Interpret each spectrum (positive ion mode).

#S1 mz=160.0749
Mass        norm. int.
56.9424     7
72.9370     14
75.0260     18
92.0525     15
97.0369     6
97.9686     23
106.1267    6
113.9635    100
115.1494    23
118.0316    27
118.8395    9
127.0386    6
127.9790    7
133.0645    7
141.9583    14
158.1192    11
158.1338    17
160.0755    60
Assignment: Best ion formula, uncertain: C10H10NO+. May be an in-source fragment. Much of the strong signal is not assigned to this ion. Observed at 6.0 min.

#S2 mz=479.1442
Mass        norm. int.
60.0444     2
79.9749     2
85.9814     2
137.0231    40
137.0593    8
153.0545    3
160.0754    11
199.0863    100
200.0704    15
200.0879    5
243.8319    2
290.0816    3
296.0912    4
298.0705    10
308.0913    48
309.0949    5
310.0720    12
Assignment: Tentative formulas, best first: C25H23N2O8+, score 0.32. Observed at 6.0 min.

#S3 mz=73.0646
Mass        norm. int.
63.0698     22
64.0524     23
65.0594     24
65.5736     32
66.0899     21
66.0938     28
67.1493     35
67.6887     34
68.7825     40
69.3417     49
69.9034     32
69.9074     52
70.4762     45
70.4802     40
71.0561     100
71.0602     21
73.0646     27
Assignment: Composition C4H9O+; not identified further. A better scan would help confirm this. Observed at 6.0 min.

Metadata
Organisms in the study include: Aspergillaceae sp., Meruliaceae sp.
MS platform: Q Exactive Plus
Material: unwetted wood shavings
Extract: 50/50 methanol/water
Title: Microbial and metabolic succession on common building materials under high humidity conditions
